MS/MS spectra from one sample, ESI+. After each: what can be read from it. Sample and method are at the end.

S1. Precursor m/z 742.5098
125.0962[22] = C8H13O+
265.1800[28] = C16H25O3+
443.3162[19]
449.2901[26] = C26H41O6+
461.3268[45] = C28H45O5+
621.4154[21]
639.4262[47] = C39H59O7+ (CH13NO4 lost)
657.4363[100] = C39H61O8+ (CH11NO3 lost)
658.4398[24]
675.4471[32] = C39H63O9+ (CH9NO2 lost)
Annotation?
[M+NH4]+ of C40H68O11; best candidate, uncertain: Nigericin, COC1CC(CC2CCC(C)C(C(C)C(=O)O)O2)OC2(OC(C)(C3CCC(C)(C4OC(C5OC(O)(CO)C(C)CC5C)CC4C)O3)CC2C)C1C. Elutes at 9.1 min.
Ranked candidates for C40H68O11 [M+NH4]+: Nigericin, COC1CC(CC2CCC(C)C(C(C)C(=O)O)O2)OC2(OC(C)(C3CCC(C)(C4OC(C5OC(O)(CO)C(C)CC5C)CC4C)O3)CC2C)C1C 0.54 | Abierixin, COC1CC(CC(O)CCC(C)C=C(C)C(=O)O)OC2(OC(C)(C3CCC(C)(C4OC(C5OC(O)(CO)C(C)CC5C)CC4C)O3)CC2C)C1C 0.14 | not listed 0.32

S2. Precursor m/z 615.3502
155.0105[22] = C3H8O5P+
355.3211[100] = C22H43O3+
356.3245[15]
What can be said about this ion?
A weak lead: LPI 19:0, C28H55O12P, [M+H]+. Elutes at 8.4 min.

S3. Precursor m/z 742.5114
125.0962[33] = C8H13O+
171.1017[50] = C9H15O3+
223.1331[28] = C13H19O3+
265.1801[49] = C16H25O3+
461.3264[39] = C28H45O5+
621.4153[20]
639.4264[49] = C39H59O7+ (CH13NO4 lost)
657.4367[100] = C39H61O8+ (CH11NO3 lost)
658.4402[23]
675.4484[24] = C39H63O9+ (CH9NO2 lost)
Which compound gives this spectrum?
[M+NH4]+ of C40H68O11; best candidate, uncertain: Nigericin, COC1CC(CC2CCC(C)C(C(C)C(=O)O)O2)OC2(OC(C)(C3CCC(C)(C4OC(C5OC(O)(CO)C(C)CC5C)CC4C)O3)CC2C)C1C. Elutes at 8.7 min.
Ranked candidates for C40H68O11 [M+NH4]+: Nigericin, COC1CC(CC2CCC(C)C(C(C)C(=O)O)O2)OC2(OC(C)(C3CCC(C)(C4OC(C5OC(O)(CO)C(C)CC5C)CC4C)O3)CC2C)C1C 0.53 | Abierixin, COC1CC(CC(O)CCC(C)C=C(C)C(=O)O)OC2(OC(C)(C3CCC(C)(C4OC(C5OC(O)(CO)C(C)CC5C)CC4C)O3)CC2C)C1C 0.14 | not listed 0.33

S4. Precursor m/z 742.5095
125.0962[24] = C8H13O+
185.1175[100] = C10H17O3+
251.1645[34] = C15H23O3+
317.2115[30] = C20H29O3+
415.2849[32]
429.3003[29]
447.3113[48] = C27H43O5+
639.4267[60] = C39H59O7+ (CH13NO4 lost)
657.4371[100] = C39H61O8+ (CH11NO3 lost)
675.4483[27] = C39H63O9+ (CH9NO2 lost)
Identity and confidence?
Likely Nigericin, COC1CC(CC2CCC(C)C(C(C)C(=O)O)O2)OC2(OC(C)(C3CCC(C)(C4OC(C5OC(O)(CO)C(C)CC5C)CC4C)O3)CC2C)C1C or a close isomer (C40H68O11, [M+NH4]+). Elutes at 8.5 min.
Ranked candidates for C40H68O11 [M+NH4]+: Nigericin, COC1CC(CC2CCC(C)C(C(C)C(=O)O)O2)OC2(OC(C)(C3CCC(C)(C4OC(C5OC(O)(CO)C(C)CC5C)CC4C)O3)CC2C)C1C 0.25 | Abierixin, COC1CC(CC(O)CCC(C)C=C(C)C(=O)O)OC2(OC(C)(C3CCC(C)(C4OC(C5OC(O)(CO)C(C)CC5C)CC4C)O3)CC2C)C1C 0.10 | COC(=O)C(C)C1OC(CC2CC(O)C(C)C3(O2)OC(C)(C2CCC(C)(C4OC(C5OC(O)(CO)C(C)CC5C)CC4C)O2)CC3C)CCC1C (in silico) 0.04 | not listed 0.61

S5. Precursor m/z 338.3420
109.1014[32] = C8H13+
111.1169[33] = C8H15+
121.1012[26] = C9H13+
123.1168[30] = C9H15+
135.1168[29] = C10H15+
149.1328[37] = C11H17+ (C11H27NO lost)
209.0786[47]
303.3049[53] = C22H39+ (H2O + NH3 lost)
321.3153[52] = C22H41O+ (NH3 lost)
338.3419[100] = C22H44NO+ precursor
What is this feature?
A weak lead: FA 22:1 amide, C22H43NO, [M+H]+. Elutes at 8.2 min.

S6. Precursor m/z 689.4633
107.0857[45] = C8H11+
123.0806[11] = C8H11O+
125.0962[46] = C8H13O+
135.0806[12] = C9H11O+
149.0962[25] = C10H13O+
153.0912[32] = C9H13O2+
167.1068[67] = C10H15O2+
185.1174[100] = C10H17O3+
247.1696[14] = C16H23O2+
265.1801[45] = C16H25O3+
What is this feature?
Ion C40H65O9+, likely [M+H]+ of C40H64O9; structure open. Elutes at 8.7 min.

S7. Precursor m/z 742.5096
125.0962[23] = C8H13O+
265.1801[28] = C16H25O3+
331.2274[15] = C21H31O3+
449.2900[26] = C26H41O6+
461.3264[52] = C28H45O5+
621.4153[19]
639.4261[51] = C39H59O7+ (CH13NO4 lost)
657.4365[100] = C39H61O8+ (CH11NO3 lost)
658.4399[25]
675.4480[29] = C39H63O9+ (CH9NO2 lost)
Annotation?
[M+NH4]+ of C40H68O11; best candidate, uncertain: Nigericin, COC1CC(CC2CCC(C)C(C(C)C(=O)O)O2)OC2(OC(C)(C3CCC(C)(C4OC(C5OC(O)(CO)C(C)CC5C)CC4C)O3)CC2C)C1C. Elutes at 8.9 min.
Ranked candidates for C40H68O11 [M+NH4]+: Nigericin, COC1CC(CC2CCC(C)C(C(C)C(=O)O)O2)OC2(OC(C)(C3CCC(C)(C4OC(C5OC(O)(CO)C(C)CC5C)CC4C)O3)CC2C)C1C 0.54 | Abierixin, COC1CC(CC(O)CCC(C)C=C(C)C(=O)O)OC2(OC(C)(C3CCC(C)(C4OC(C5OC(O)(CO)C(C)CC5C)CC4C)O3)CC2C)C1C 0.14 | not listed 0.32

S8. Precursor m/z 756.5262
107.0856[19] = C8H11+
125.0962[32] = C8H13O+
167.1068[23] = C10H15O2+
185.1174[100] = C10H17O3+
265.1801[51] = C16H25O3+
461.3267[50] = C28H45O5+
653.4419[38] = C40H61O7+ (CH13NO4 lost)
671.4525[87] = C40H63O8+ (CH11NO3 lost)
672.4558[22]
689.4630[23] = C40H65O9+ (CH9NO2 lost)
Which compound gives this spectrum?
Tentatively COCC1(O)OC(C2CC(C)C(C3(C)CCC(C4(C)CC(C)C5(OC(CC6CCC(C)C(C(C)C(=O)O)O6)CC(OC)C5C)O4)O3)O2)C(C)CC1C or a related isomer (C41H70O11, [M+NH4]+). Elutes at 8.6 min.
Ranked candidates for C41H70O11 [M+NH4]+: COC(=O)C(C)C1OC(CC2CC(OC)C(C)C3(O2)OC(C)(C2CCC(C)(C4OC(C5OC(O)(CO)C(C)CC5C)CC4C)O2)CC3C)CCC1C (in silico) 0.06 | COC1CC(CC2CCC(C)C(C(C)C(=O)O)O2)OC2(OC(C)(C3CCC(C)(C4OC(C5OC(CO)(OC)C(C)CC5C)CC4C)O3)CC2C)C1C 0.05 | COCC1(O)OC(C2CC(C)C(C3(C)CCC(C4(C)CC(C)C5(OC(CC6CCC(C)C(C(C)C(=O)O)O6)CC(OC)C5C)O4)O3)O2)C(C)CC1C 0.04 | not listed 0.85

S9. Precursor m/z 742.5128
125.0963[48] = C8H13O+
129.1023[28]
265.1801[48] = C16H25O3+
364.1507[27] = C19H24O7+•
461.3279[24] = C28H45O5+
515.3370[23]
639.4263[45] = C39H59O7+ (CH13NO4 lost)
657.4368[100] = C39H61O8+ (CH11NO3 lost)
658.4400[22]
675.4475[31] = C39H63O9+ (CH9NO2 lost)
What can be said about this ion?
[M+NH4]+ of C40H68O11; best candidate, uncertain: Nigericin, COC1CC(CC2CCC(C)C(C(C)C(=O)O)O2)OC2(OC(C)(C3CCC(C)(C4OC(C5OC(O)(CO)C(C)CC5C)CC4C)O3)CC2C)C1C. Elutes at 8.1 min.
Ranked candidates for C40H68O11 [M+NH4]+: Nigericin, COC1CC(CC2CCC(C)C(C(C)C(=O)O)O2)OC2(OC(C)(C3CCC(C)(C4OC(C5OC(O)(CO)C(C)CC5C)CC4C)O3)CC2C)C1C 0.52 | Abierixin, COC1CC(CC(O)CCC(C)C=C(C)C(=O)O)OC2(OC(C)(C3CCC(C)(C4OC(C5OC(O)(CO)C(C)CC5C)CC4C)O3)CC2C)C1C 0.14 | not listed 0.34

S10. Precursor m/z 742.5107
123.0418[24]
125.0962[49] = C8H13O+
265.1801[54] = C16H25O3+
331.2270[22] = C21H31O3+
461.3289[22]
621.4138[28]
639.4263[57] = C39H59O7+ (CH13NO4 lost)
657.4369[100] = C39H61O8+ (CH11NO3 lost)
658.4407[25]
675.4485[36] = C39H63O9+ (CH9NO2 lost)
Which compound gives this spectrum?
[M+NH4]+ of C40H68O11; best candidate, uncertain: Nigericin, COC1CC(CC2CCC(C)C(C(C)C(=O)O)O2)OC2(OC(C)(C3CCC(C)(C4OC(C5OC(O)(CO)C(C)CC5C)CC4C)O3)CC2C)C1C. Elutes at 8.2 min.
Ranked candidates for C40H68O11 [M+NH4]+: Nigericin, COC1CC(CC2CCC(C)C(C(C)C(=O)O)O2)OC2(OC(C)(C3CCC(C)(C4OC(C5OC(O)(CO)C(C)CC5C)CC4C)O3)CC2C)C1C 0.52 | Abierixin, COC1CC(CC(O)CCC(C)C=C(C)C(=O)O)OC2(OC(C)(C3CCC(C)(C4OC(C5OC(O)(CO)C(C)CC5C)CC4C)O3)CC2C)C1C 0.14 | not listed 0.34

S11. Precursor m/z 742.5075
125.0962[17] = C8H13O+
265.1801[27] = C16H25O3+
349.2374[15] = C21H33O4+
443.3152[15]
449.2889[28] = C26H41O6+
461.3263[49] = C28H45O5+
639.4260[38] = C39H59O7+ (CH13NO4 lost)
657.4362[100] = C39H61O8+ (CH11NO3 lost)
658.4373[20]
675.4470[21] = C39H63O9+ (CH9NO2 lost)
Which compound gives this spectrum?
[M+NH4]+ of C40H68O11; best candidate, uncertain: Nigericin, COC1CC(CC2CCC(C)C(C(C)C(=O)O)O2)OC2(OC(C)(C3CCC(C)(C4OC(C5OC(O)(CO)C(C)CC5C)CC4C)O3)CC2C)C1C. Elutes at 8.9 min.
Ranked candidates for C40H68O11 [M+NH4]+: Nigericin, COC1CC(CC2CCC(C)C(C(C)C(=O)O)O2)OC2(OC(C)(C3CCC(C)(C4OC(C5OC(O)(CO)C(C)CC5C)CC4C)O3)CC2C)C1C 0.53 | Abierixin, COC1CC(CC(O)CCC(C)C=C(C)C(=O)O)OC2(OC(C)(C3CCC(C)(C4OC(C5OC(O)(CO)C(C)CC5C)CC4C)O3)CC2C)C1C 0.14 | not listed 0.33

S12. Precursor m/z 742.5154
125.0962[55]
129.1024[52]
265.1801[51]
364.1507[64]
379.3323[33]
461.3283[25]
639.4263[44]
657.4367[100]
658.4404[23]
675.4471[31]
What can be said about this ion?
Fragments with one fitting formula: 129.1024 C6H13N2O+, 125.0962 C8H13O+. Elutes at 8.1 min.

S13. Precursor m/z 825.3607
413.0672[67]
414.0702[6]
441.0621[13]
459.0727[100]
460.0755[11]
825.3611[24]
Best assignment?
Ion formula probably C44H59KNaO11+. Another ion of the same compound would help confirm this. Elutes at 8.1 min.

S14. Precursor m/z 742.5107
125.0962[46] = C8H13O+
265.1801[52] = C16H25O3+
331.2270[23] = C21H31O3+
461.3281[25] = C28H45O5+
515.3371[24]
621.4156[24]
639.4262[43] = C39H59O7+ (CH13NO4 lost)
657.4368[100] = C39H61O8+ (CH11NO3 lost)
658.4402[22]
675.4474[37] = C39H63O9+ (CH9NO2 lost)
Identity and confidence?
[M+NH4]+ of C40H68O11; best candidate, uncertain: Nigericin, COC1CC(CC2CCC(C)C(C(C)C(=O)O)O2)OC2(OC(C)(C3CCC(C)(C4OC(C5OC(O)(CO)C(C)CC5C)CC4C)O3)CC2C)C1C. Elutes at 8.1 min.
Ranked candidates for C40H68O11 [M+NH4]+: Nigericin, COC1CC(CC2CCC(C)C(C(C)C(=O)O)O2)OC2(OC(C)(C3CCC(C)(C4OC(C5OC(O)(CO)C(C)CC5C)CC4C)O3)CC2C)C1C 0.53 | Abierixin, COC1CC(CC(O)CCC(C)C=C(C)C(=O)O)OC2(OC(C)(C3CCC(C)(C4OC(C5OC(O)(CO)C(C)CC5C)CC4C)O3)CC2C)C1C 0.14 | not listed 0.33

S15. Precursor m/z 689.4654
107.0857[45] = C8H11+
123.0806[10] = C8H11O+
125.0963[47] = C8H13O+
135.0805[13] = C9H11O+
149.0963[29] = C10H13O+
153.0911[31] = C9H13O2+
167.1069[63] = C10H15O2+
185.1174[100] = C10H17O3+
247.1692[13] = C16H23O2+
265.1801[45] = C16H25O3+
Which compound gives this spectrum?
Ion C40H65O9+, likely [M+H]+ of C40H64O9; structure open. Elutes at 8.7 min.

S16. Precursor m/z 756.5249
107.0856[22] = C8H11+
125.0962[33] = C8H13O+
167.1068[22] = C10H15O2+
185.1174[100] = C10H17O3+
265.1801[43] = C16H25O3+
461.3266[50] = C28H45O5+
653.4418[42] = C40H61O7+ (CH13NO4 lost)
671.4523[98] = C40H63O8+ (CH11NO3 lost)
672.4556[24]
689.4631[26] = C40H65O9+ (CH9NO2 lost)
What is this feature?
Tentatively COCC1(O)OC(C2CC(C)C(C3(C)CCC(C4(C)CC(C)C5(OC(CC6CCC(C)C(C(C)C(=O)O)O6)CC(OC)C5C)O4)O3)O2)C(C)CC1C or a related isomer (C41H70O11, [M+NH4]+). Elutes at 8.8 min.
Ranked candidates for C41H70O11 [M+NH4]+: COC(=O)C(C)C1OC(CC2CC(OC)C(C)C3(O2)OC(C)(C2CCC(C)(C4OC(C5OC(O)(CO)C(C)CC5C)CC4C)O2)CC3C)CCC1C (in silico) 0.06 | COC1CC(CC2CCC(C)C(C(C)C(=O)O)O2)OC2(OC(C)(C3CCC(C)(C4OC(C5OC(CO)(OC)C(C)CC5C)CC4C)O3)CC2C)C1C 0.05 | COCC1(O)OC(C2CC(C)C(C3(C)CCC(C4(C)CC(C)C5(OC(CC6CCC(C)C(C(C)C(=O)O)O6)CC(OC)C5C)O4)O3)O2)C(C)CC1C 0.04 | not listed 0.85

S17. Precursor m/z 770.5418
125.0962[33] = C8H13O+
265.1801[42] = C16H25O3+
443.3160[19]
449.2903[24] = C26H41O6+
461.3268[54] = C28H45O5+
621.4156[26]
639.4263[51] = C39H59O7+ (C3H17NO4 lost)
657.4366[100] = C39H61O8+ (C3H15NO3 lost)
658.4405[26]
675.4470[22] = C39H63O9+ (C3H13NO2 lost)
Best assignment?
Ion C42H76NO11+, likely [M+NH4]+ of C42H72O11; structure open. Elutes at 9.0 min.

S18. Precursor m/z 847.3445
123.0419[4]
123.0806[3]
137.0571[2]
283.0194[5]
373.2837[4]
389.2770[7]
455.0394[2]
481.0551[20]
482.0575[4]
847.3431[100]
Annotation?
Fragments with one fitting formula: 123.0806 C8H11O+. Elutes at 8.2 min.

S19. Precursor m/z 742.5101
125.0962[22] = C8H13O+
265.1799[24] = C16H25O3+
331.2269[15] = C21H31O3+
449.2902[27] = C26H41O6+
461.3264[44] = C28H45O5+
621.4151[16]
639.4258[40] = C39H59O7+ (CH13NO4 lost)
657.4365[100] = C39H61O8+ (CH11NO3 lost)
658.4400[26]
675.4472[25] = C39H63O9+ (CH9NO2 lost)
Annotation?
[M+NH4]+ of C40H68O11; best candidate, uncertain: Nigericin, COC1CC(CC2CCC(C)C(C(C)C(=O)O)O2)OC2(OC(C)(C3CCC(C)(C4OC(C5OC(O)(CO)C(C)CC5C)CC4C)O3)CC2C)C1C. Elutes at 9.2 min.
Ranked candidates for C40H68O11 [M+NH4]+: Nigericin, COC1CC(CC2CCC(C)C(C(C)C(=O)O)O2)OC2(OC(C)(C3CCC(C)(C4OC(C5OC(O)(CO)C(C)CC5C)CC4C)O3)CC2C)C1C 0.54 | Abierixin, COC1CC(CC(O)CCC(C)C=C(C)C(=O)O)OC2(OC(C)(C3CCC(C)(C4OC(C5OC(O)(CO)C(C)CC5C)CC4C)O3)CC2C)C1C 0.14 | not listed 0.32

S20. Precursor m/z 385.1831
121.0624[12] = C6H10NaO+
123.0417[58] = C5H8NaO2+
137.0574[43] = C6H10NaO2+
179.0682[8] = C8H12NaO3+
181.0837[11] = C8H14NaO3+
183.0631[24] = C7H12NaO4+
197.0785[15] = C8H14NaO4+ (C9H16O4 lost)
237.1096[8] = C11H18NaO4+ (C6H12O4 lost)
255.1205[100] = C11H20NaO5+ (C6H10O3 lost)
385.1833[37] = C17H30NaO8+ precursor
Identity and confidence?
Ion formula probably C17H30NaO8+. Elutes at 10.5 min.

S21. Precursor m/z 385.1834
121.0626[13] = C6H10NaO+
123.0418[59] = C5H8NaO2+
125.0210[12] = C4H6NaO3+
137.0573[38] = C6H10NaO2+
181.0836[17] = C8H14NaO3+
183.0631[24] = C7H12NaO4+
197.0787[20] = C8H14NaO4+ (C9H16O4 lost)
255.1206[100] = C11H20NaO5+ (C6H10O3 lost)
311.1467[13] = C14H24NaO6+ (C3H6O2 lost)
385.1841[45] = C17H30NaO8+ precursor
What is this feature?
Ion formula probably C17H30NaO8+. Elutes at 10.4 min.

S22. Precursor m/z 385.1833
123.0418[61] = C5H8NaO2+
125.0210[12] = C4H6NaO3+
137.0574[51] = C6H10NaO2+
181.0838[21] = C8H14NaO3+
183.0630[22] = C7H12NaO4+
197.0787[22] = C8H14NaO4+ (C9H16O4 lost)
237.1099[10] = C11H18NaO4+ (C6H12O4 lost)
253.1051[12] = C11H18NaO5+ (C6H12O3 lost)
255.1205[100] = C11H20NaO5+ (C6H10O3 lost)
385.1835[64] = C17H30NaO8+ precursor
Best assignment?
Ion formula probably C17H30NaO8+. Elutes at 10.6 min.

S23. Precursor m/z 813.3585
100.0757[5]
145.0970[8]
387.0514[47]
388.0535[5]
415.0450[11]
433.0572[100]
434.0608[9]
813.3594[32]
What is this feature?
Fragments with one fitting formula: 145.0970 C6H13N2O2+, 100.0757 C5H10NO+. Elutes at 8.3 min.

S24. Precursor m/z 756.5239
125.0962[24] = C8H13O+
167.1067[21] = C10H15O2+
185.1174[46] = C10H17O3+
265.1801[38] = C16H25O3+
461.3271[22] = C28H45O5+
475.3425[22] = C29H47O5+
653.4413[49] = C40H61O7+ (CH13NO4 lost)
671.4525[100] = C40H63O8+ (CH11NO3 lost)
672.4568[26]
689.4647[26] = C40H65O9+ (CH9NO2 lost)
What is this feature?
Tentatively COCC1(O)OC(C2CC(C)C(C3(C)CCC(C4(C)CC(C)C5(OC(CC6CCC(C)C(C(C)C(=O)O)O6)CC(OC)C5C)O4)O3)O2)C(C)CC1C or a related isomer (C41H70O11, [M+NH4]+). Elutes at 9.1 min.
Ranked candidates for C41H70O11 [M+NH4]+: COC(=O)C(C)C1OC(CC2CC(OC)C(C)C3(O2)OC(C)(C2CCC(C)(C4OC(C5OC(O)(CO)C(C)CC5C)CC4C)O2)CC3C)CCC1C (in silico) 0.06 | COC1CC(CC2CCC(C)C(C(C)C(=O)O)O2)OC2(OC(C)(C3CCC(C)(C4OC(C5OC(CO)(OC)C(C)CC5C)CC4C)O3)CC2C)C1C 0.05 | COCC1(O)OC(C2CC(C)C(C3(C)CCC(C4(C)CC(C)C5(OC(CC6CCC(C)C(C(C)C(=O)O)O6)CC(OC)C5C)O4)O3)O2)C(C)CC1C 0.04 | not listed 0.85

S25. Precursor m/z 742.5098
125.0961[20] = C8H13O+
207.1382[16] = C13H19O2+
265.1801[31] = C16H25O3+
449.2908[23] = C26H41O6+
461.3264[48] = C28H45O5+
621.4149[22]
639.4259[51] = C39H59O7+ (CH13NO4 lost)
657.4368[100] = C39H61O8+ (CH11NO3 lost)
658.4409[24]
675.4466[29] = C39H63O9+ (CH9NO2 lost)
Which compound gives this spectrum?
[M+NH4]+ of C40H68O11; best candidate, uncertain: Nigericin, COC1CC(CC2CCC(C)C(C(C)C(=O)O)O2)OC2(OC(C)(C3CCC(C)(C4OC(C5OC(O)(CO)C(C)CC5C)CC4C)O3)CC2C)C1C. Elutes at 9.3 min.
Ranked candidates for C40H68O11 [M+NH4]+: Nigericin, COC1CC(CC2CCC(C)C(C(C)C(=O)O)O2)OC2(OC(C)(C3CCC(C)(C4OC(C5OC(O)(CO)C(C)CC5C)CC4C)O3)CC2C)C1C 0.54 | Abierixin, COC1CC(CC(O)CCC(C)C=C(C)C(=O)O)OC2(OC(C)(C3CCC(C)(C4OC(C5OC(O)(CO)C(C)CC5C)CC4C)O3)CC2C)C1C 0.14 | not listed 0.32

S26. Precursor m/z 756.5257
107.0855[20] = C8H11+
125.0961[34] = C8H13O+
167.1067[22] = C10H15O2+
185.1172[100] = C10H17O3+
265.1799[44] = C16H25O3+
461.3263[43] = C28H45O5+
653.4414[33] = C40H61O7+ (CH13NO4 lost)
671.4520[75] = C40H63O8+ (CH11NO3 lost)
672.4554[20]
689.4626[20] = C40H65O9+ (CH9NO2 lost)
Which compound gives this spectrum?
Tentatively COCC1(O)OC(C2CC(C)C(C3(C)CCC(C4(C)CC(C)C5(OC(CC6CCC(C)C(C(C)C(=O)O)O6)CC(OC)C5C)O4)O3)O2)C(C)CC1C or a related isomer (C41H70O11, [M+NH4]+). Elutes at 8.7 min.
Ranked candidates for C41H70O11 [M+NH4]+: COC(=O)C(C)C1OC(CC2CC(OC)C(C)C3(O2)OC(C)(C2CCC(C)(C4OC(C5OC(O)(CO)C(C)CC5C)CC4C)O2)CC3C)CCC1C (in silico) 0.06 | COC1CC(CC2CCC(C)C(C(C)C(=O)O)O2)OC2(OC(C)(C3CCC(C)(C4OC(C5OC(CO)(OC)C(C)CC5C)CC4C)O3)CC2C)C1C 0.05 | COCC1(O)OC(C2CC(C)C(C3(C)CCC(C4(C)CC(C)C5(OC(CC6CCC(C)C(C(C)C(=O)O)O6)CC(OC)C5C)O4)O3)O2)C(C)CC1C 0.04 | not listed 0.85

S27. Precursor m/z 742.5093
125.0963[39] = C8H13O+
171.1017[45] = C9H15O3+
223.1331[26] = C13H19O3+
265.1802[42] = C16H25O3+
331.2272[21] = C21H31O3+
435.3105[31] = C26H43O5+
461.3266[39] = C28H45O5+
639.4255[40] = C39H59O7+ (CH13NO4 lost)
657.4365[100] = C39H61O8+ (CH11NO3 lost)
658.4401[20]
What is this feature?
[M+NH4]+ of C40H68O11; best candidate, uncertain: Nigericin, COC1CC(CC2CCC(C)C(C(C)C(=O)O)O2)OC2(OC(C)(C3CCC(C)(C4OC(C5OC(O)(CO)C(C)CC5C)CC4C)O3)CC2C)C1C. Elutes at 8.6 min.
Ranked candidates for C40H68O11 [M+NH4]+: Nigericin, COC1CC(CC2CCC(C)C(C(C)C(=O)O)O2)OC2(OC(C)(C3CCC(C)(C4OC(C5OC(O)(CO)C(C)CC5C)CC4C)O3)CC2C)C1C 0.52 | Abierixin, COC1CC(CC(O)CCC(C)C=C(C)C(=O)O)OC2(OC(C)(C3CCC(C)(C4OC(C5OC(O)(CO)C(C)CC5C)CC4C)O3)CC2C)C1C 0.14 | not listed 0.34

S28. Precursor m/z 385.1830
123.0417[66] = C5H8NaO2+
125.0211[14] = C4H6NaO3+
137.0574[48] = C6H10NaO2+
181.0837[21] = C8H14NaO3+
183.0630[33] = C7H12NaO4+
197.0785[26] = C8H14NaO4+ (C9H16O4 lost)
237.1096[13] = C11H18NaO4+ (C6H12O4 lost)
255.1205[100] = C11H20NaO5+ (C6H10O3 lost)
311.1468[16] = C14H24NaO6+ (C3H6O2 lost)
385.1838[45] = C17H30NaO8+ precursor
Annotation?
Ion formula probably C17H30NaO8+. Elutes at 10.1 min.

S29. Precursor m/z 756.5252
107.0856[18] = C8H11+
125.0962[33] = C8H13O+
167.1069[23] = C10H15O2+
185.1174[100] = C10H17O3+
265.1801[43] = C16H25O3+
461.3266[46] = C28H45O5+
653.4413[40] = C40H61O7+ (CH13NO4 lost)
671.4523[94] = C40H63O8+ (CH11NO3 lost)
672.4554[21]
689.4631[24] = C40H65O9+ (CH9NO2 lost)
Identity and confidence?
Tentatively COCC1(O)OC(C2CC(C)C(C3(C)CCC(C4(C)CC(C)C5(OC(CC6CCC(C)C(C(C)C(=O)O)O6)CC(OC)C5C)O4)O3)O2)C(C)CC1C or a related isomer (C41H70O11, [M+NH4]+). Elutes at 8.9 min.
Ranked candidates for C41H70O11 [M+NH4]+: COC(=O)C(C)C1OC(CC2CC(OC)C(C)C3(O2)OC(C)(C2CCC(C)(C4OC(C5OC(O)(CO)C(C)CC5C)CC4C)O2)CC3C)CCC1C (in silico) 0.06 | COC1CC(CC2CCC(C)C(C(C)C(=O)O)O2)OC2(OC(C)(C3CCC(C)(C4OC(C5OC(CO)(OC)C(C)CC5C)CC4C)O3)CC2C)C1C 0.05 | COCC1(O)OC(C2CC(C)C(C3(C)CCC(C4(C)CC(C)C5(OC(CC6CCC(C)C(C(C)C(=O)O)O6)CC(OC)C5C)O4)O3)O2)C(C)CC1C 0.04 | not listed 0.85

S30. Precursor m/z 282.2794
109.1013[16] = C8H13+ (C10H23NO lost)
111.1169[21] = C8H15+ (C10H21NO lost)
114.0915[15] = C6H12NO+ (C12H24 lost)
121.1012[20] = C9H13+ (C9H23NO lost)
123.0806[18] = C8H11O+ (C10H25N lost)
135.1170[21] = C10H15+ (C8H21NO lost)
149.1327[22] = C11H17+ (C7H19NO lost)
247.2421[48] = C18H31+ (H2O + NH3 lost)
265.2528[39] = C18H33O+ (NH3 lost)
282.2794[100] = C18H36NO+ precursor
Annotation?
A weak lead: FA 18:1 amide, C18H35NO, [M+H]+. Elutes at 8.3 min.

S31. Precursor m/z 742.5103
125.0962[22] = C8H13O+
265.1800[28] = C16H25O3+
331.2269[17] = C21H31O3+
449.2899[24] = C26H41O6+
461.3265[50] = C28H45O5+
621.4154[20]
639.4260[44] = C39H59O7+ (CH13NO4 lost)
657.4366[100] = C39H61O8+ (CH11NO3 lost)
658.4399[25]
675.4472[28] = C39H63O9+ (CH9NO2 lost)
What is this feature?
[M+NH4]+ of C40H68O11; best candidate, uncertain: Nigericin, COC1CC(CC2CCC(C)C(C(C)C(=O)O)O2)OC2(OC(C)(C3CCC(C)(C4OC(C5OC(O)(CO)C(C)CC5C)CC4C)O3)CC2C)C1C. Elutes at 9.0 min.
Ranked candidates for C40H68O11 [M+NH4]+: Nigericin, COC1CC(CC2CCC(C)C(C(C)C(=O)O)O2)OC2(OC(C)(C3CCC(C)(C4OC(C5OC(O)(CO)C(C)CC5C)CC4C)O3)CC2C)C1C 0.54 | Abierixin, COC1CC(CC(O)CCC(C)C=C(C)C(=O)O)OC2(OC(C)(C3CCC(C)(C4OC(C5OC(O)(CO)C(C)CC5C)CC4C)O3)CC2C)C1C 0.14 | not listed 0.32

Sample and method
Acquired on: Q Exactive
Study design: Culture extracts of about 100 Streptomyces strains grown on ISP-2 agar medium were profiled by untargeted LC-MS/MS to expand public MS/MS data on actinomycete natural products. The design is a survey of many strains, with no treatment comparison.
Run type: pooled QC
Method: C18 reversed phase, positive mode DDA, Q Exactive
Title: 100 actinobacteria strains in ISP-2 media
